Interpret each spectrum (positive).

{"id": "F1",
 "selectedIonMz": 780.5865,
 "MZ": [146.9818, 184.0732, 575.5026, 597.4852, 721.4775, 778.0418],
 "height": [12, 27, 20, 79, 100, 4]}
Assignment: Ion formula probably C43H84NNaO7P+. This spectrum alone may not be enough to confirm it. Eluted at 6.5 min.
Peak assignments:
m/z 146.9818 C2H5NaO4P+

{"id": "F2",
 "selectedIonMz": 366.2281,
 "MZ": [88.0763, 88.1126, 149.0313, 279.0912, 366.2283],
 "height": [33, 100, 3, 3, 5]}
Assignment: Formula candidates: C20H32NO5+ 0.54. Under C20H32NO5+: main product ions: 88.1126 C5H14N+, 88.0763 C4H10NO+. Eluted at 9.5 min.

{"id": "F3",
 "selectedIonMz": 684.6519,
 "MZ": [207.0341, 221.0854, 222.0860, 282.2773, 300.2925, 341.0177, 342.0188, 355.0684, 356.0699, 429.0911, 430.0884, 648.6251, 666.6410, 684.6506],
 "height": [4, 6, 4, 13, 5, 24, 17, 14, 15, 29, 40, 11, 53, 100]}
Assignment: C42H86NO5+; most likely C42H85NO5 as [M+H]+. No structure assigned. Eluted at 8.1 min.

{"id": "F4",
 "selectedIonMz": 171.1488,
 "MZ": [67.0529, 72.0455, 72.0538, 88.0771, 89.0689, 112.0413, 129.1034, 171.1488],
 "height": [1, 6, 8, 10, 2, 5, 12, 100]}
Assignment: C9H19N2O+; most likely C9H18N2O as [M+H]+. No structure assigned. Eluted at 5.2 min.

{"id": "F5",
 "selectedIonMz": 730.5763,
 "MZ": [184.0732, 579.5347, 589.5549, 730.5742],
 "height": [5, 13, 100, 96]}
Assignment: Neutral losses: C2H8NO4P to 589.5549. Formula candidates: C41H81NO7P+ 0.62; C48H76NO4+ 0.11. Top candidate: [M+H]+ of C41H80NO7P. Under C41H81NO7P+: peaks explained: 589.5549 C39H73O3+, 579.5347 C37H71O4+, 184.0732 C5H15NO4P+. Eluted at 7.4 min.

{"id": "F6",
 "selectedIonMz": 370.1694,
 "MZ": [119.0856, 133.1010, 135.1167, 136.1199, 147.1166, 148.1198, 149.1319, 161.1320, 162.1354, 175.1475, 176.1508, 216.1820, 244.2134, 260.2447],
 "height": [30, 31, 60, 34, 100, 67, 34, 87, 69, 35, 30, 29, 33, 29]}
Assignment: Low-mass fragments fit 161.1320 C12H17+, 149.1319 C11H17+, 147.1166 C11H15+, 135.1167 C10H15+, 133.1010 C10H13+, 119.0856 C9H11+. Eluted at 10.9 min.

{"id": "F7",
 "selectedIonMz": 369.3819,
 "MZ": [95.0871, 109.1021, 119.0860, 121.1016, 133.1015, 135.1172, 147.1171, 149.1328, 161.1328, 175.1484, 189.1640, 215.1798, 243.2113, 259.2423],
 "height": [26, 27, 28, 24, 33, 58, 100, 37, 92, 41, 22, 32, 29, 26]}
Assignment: Low-mass fragments fit 161.1328 C12H17+, 149.1328 C11H17+, 147.1171 C11H15+, 135.1172 C10H15+, 133.1015 C10H13+, 121.1016 C9H13+, 119.0860 C9H11+, 109.1021 C8H13+. Formula candidates: C23H49N2O+ 0.13. Eluted at 10.6 min.

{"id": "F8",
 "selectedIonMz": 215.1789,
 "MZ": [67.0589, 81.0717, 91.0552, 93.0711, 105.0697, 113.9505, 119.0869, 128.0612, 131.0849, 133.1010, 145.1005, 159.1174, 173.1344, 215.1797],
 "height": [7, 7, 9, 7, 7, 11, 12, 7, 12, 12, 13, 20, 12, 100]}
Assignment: Ion formula probably C16H23+. This spectrum alone may not be enough to confirm it. Eluted at 10.7 min.

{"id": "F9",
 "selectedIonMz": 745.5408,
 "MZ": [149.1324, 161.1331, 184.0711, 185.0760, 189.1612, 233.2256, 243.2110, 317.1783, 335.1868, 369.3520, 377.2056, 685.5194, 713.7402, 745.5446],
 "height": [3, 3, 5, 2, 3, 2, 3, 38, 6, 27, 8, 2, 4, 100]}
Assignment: Low-mass fragments fit 161.1331 C12H17+, 149.1324 C11H17+. Eluted at 10.5 min.

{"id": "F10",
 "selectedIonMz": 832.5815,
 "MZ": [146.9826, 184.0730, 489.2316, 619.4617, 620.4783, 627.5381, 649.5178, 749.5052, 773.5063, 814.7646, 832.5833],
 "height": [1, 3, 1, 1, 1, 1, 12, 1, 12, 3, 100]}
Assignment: C46H84NNaO8P+; most likely C46H84NO8P as [M+Na]+. No structure assigned. Class: Glycerophospholipids. Eluted at 9.6 min.
Peak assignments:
m/z 832.5833 C46H84NNaO8P+ (precursor)
m/z 773.5063 C43H75NaO8P+
m/z 749.5052 C41H75NaO8P+
m/z 146.9826 C2H5NaO4P+

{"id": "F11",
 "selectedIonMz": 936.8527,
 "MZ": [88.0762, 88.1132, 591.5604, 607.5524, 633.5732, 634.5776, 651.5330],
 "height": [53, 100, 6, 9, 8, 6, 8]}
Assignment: Low-mass fragments fit 88.1132 C5H14N+, 88.0762 C4H10NO+. Eluted at 10.9 min.

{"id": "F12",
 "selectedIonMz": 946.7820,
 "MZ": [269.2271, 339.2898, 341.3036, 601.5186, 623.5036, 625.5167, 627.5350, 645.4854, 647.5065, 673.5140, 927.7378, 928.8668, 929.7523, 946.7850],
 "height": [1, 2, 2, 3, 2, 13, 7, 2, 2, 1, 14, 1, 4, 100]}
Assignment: Ion formula C61H104NO6+; adduct and structure open. Class: Glycerolipids. Eluted at 10.2 min.
Peak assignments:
m/z 946.7850 C61H104NO6+ (precursor)
m/z 647.5065 C43H67O4+
m/z 645.4854 C43H65O4+
m/z 627.5350 C41H71O4+
m/z 625.5167 C41H69O4+
m/z 623.5036 C41H67O4+
m/z 601.5186 C39H69O4+
m/z 341.3036 C21H41O3+
m/z 339.2898 C21H39O3+
m/z 269.2271 C20H29+

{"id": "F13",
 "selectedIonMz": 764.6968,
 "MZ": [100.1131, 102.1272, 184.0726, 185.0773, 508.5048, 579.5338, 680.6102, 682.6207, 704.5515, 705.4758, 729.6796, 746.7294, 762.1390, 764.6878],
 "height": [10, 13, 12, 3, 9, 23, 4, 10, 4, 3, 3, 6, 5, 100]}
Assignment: Low-mass fragments fit 102.1272 C6H16N+, 100.1131 C6H14N+. Eluted at 9.4 min.

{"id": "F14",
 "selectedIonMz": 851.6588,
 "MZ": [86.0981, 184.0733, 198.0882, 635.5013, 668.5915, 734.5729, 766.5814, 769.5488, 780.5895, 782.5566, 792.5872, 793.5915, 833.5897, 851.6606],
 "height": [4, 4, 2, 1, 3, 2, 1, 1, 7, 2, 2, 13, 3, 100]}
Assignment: A weak lead: SM 42:2;O3, C47H93N2O7P, [M+Na]+. Eluted at 6.8 min.
Peak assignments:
m/z 851.6606 C47H93N2NaO7P+ (precursor)
m/z 792.5872 C44H84NNaO7P+
m/z 780.5895 C43H84NNaO7P+

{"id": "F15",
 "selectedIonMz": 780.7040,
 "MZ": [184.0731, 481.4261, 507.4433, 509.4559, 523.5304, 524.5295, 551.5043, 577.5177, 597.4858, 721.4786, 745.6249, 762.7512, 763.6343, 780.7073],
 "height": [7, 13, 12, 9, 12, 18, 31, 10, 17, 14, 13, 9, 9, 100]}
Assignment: Ion formula probably C48H94NO6+. Eluted at 9.8 min.
Peak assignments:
m/z 780.7073 C48H94NO6+ (precursor)
m/z 577.5177 C37H69O4+
m/z 551.5043 C35H67O4+
m/z 509.4559 C32H61O4+
m/z 507.4433 C32H59O4+
m/z 481.4261 C30H57O4+
m/z 184.0731 C9H12O4+•

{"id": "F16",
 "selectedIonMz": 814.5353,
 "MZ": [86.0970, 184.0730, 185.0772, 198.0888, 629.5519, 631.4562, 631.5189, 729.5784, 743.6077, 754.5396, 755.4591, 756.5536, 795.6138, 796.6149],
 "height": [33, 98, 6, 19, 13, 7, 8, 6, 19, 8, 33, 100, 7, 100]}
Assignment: Ion formula probably C45H78NNaO8P+. This spectrum alone may not be enough to confirm it. Eluted at 6.1 min.

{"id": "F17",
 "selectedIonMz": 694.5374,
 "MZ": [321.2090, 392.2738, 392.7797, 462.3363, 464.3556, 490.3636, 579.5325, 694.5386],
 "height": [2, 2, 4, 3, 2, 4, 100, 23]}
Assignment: Ion formula probably C37H77NO8P+. Eluted at 7.3 min.

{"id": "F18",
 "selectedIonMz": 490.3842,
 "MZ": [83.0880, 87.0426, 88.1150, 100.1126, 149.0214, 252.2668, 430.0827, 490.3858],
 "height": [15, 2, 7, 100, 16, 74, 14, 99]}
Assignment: C30H52NO4+; most likely C30H51NO4 as [M+H]+. No structure assigned. Eluted at 10.0 min.
Peak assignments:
m/z 490.3858 C30H52NO4+ (precursor)
m/z 252.2668 C17H34N+
m/z 100.1126 C6H14N+

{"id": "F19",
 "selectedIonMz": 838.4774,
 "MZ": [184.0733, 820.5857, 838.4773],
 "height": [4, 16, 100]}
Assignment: Ion formula probably C48H69KN3O7+. This ion alone may not settle the call. Eluted at 5.3 min.

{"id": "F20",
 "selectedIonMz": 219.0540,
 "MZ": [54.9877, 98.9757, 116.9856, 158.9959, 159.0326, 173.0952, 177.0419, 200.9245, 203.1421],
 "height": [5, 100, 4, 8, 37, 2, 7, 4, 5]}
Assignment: Likely metal adduct ion. Eluted at 9.9 min.

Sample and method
Organism or sample type: Ovis aries
Study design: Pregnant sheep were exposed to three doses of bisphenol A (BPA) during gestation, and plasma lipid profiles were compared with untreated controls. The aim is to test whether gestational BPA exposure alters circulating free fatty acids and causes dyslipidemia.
This injection: dose: medium; material: plasma; treatment: gestational BPA
Dataset: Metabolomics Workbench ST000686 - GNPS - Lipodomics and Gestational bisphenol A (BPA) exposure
